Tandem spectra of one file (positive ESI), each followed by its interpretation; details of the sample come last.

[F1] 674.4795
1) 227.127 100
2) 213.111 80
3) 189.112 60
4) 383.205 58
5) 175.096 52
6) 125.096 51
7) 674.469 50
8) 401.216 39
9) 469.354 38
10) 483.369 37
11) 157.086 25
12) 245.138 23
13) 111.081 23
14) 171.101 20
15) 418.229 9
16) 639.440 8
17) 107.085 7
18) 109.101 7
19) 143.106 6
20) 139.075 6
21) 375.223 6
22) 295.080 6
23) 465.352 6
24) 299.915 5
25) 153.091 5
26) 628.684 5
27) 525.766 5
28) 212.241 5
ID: Small ions: 171.101 C9H15O3+, 157.086 C8H13O3+, 153.091 C9H13O2+, 143.106 C8H15O2+, 125.096 C8H13O+, 111.081 C7H11O+, 109.101 C8H13+, 107.085 C8H11+. Elutes at 7.4 min.

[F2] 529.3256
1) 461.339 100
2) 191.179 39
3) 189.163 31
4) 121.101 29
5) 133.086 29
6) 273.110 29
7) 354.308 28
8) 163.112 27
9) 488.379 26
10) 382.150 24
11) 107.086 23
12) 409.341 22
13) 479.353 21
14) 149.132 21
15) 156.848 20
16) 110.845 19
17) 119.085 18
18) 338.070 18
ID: Small ions: 163.112 C11H15O+, 149.132 C11H17+, 133.086 C6H13O3+, 119.085 C9H11+. Often a marker: 133.086 (polyethylene glycol unit); isomers are possible. Elutes at 7.5 min.

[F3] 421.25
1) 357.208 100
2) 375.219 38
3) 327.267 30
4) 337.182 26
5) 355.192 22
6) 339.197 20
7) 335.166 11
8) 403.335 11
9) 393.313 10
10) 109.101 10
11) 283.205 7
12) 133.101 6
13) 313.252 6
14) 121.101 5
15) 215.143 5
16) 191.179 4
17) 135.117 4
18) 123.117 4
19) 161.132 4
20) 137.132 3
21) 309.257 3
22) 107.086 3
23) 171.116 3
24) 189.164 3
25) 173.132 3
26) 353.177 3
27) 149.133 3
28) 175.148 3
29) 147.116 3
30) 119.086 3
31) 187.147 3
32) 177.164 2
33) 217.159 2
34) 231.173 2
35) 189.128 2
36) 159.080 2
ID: Small ions: 133.101 C10H13+, 109.101 C8H13+. Elutes at 7.5 min.

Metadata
Organisms in the study include: Homo sapiens, Felis catus
Instrument: qExactive
Study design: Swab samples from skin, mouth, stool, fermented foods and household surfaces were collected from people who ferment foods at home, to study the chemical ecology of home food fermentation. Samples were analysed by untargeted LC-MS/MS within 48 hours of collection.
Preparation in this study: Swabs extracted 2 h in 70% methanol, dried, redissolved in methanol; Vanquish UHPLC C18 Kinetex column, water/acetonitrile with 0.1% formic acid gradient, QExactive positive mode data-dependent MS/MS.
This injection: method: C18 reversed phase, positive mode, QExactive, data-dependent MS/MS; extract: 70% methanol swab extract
Data set: Fermentation Festival Samples GNPS
Repository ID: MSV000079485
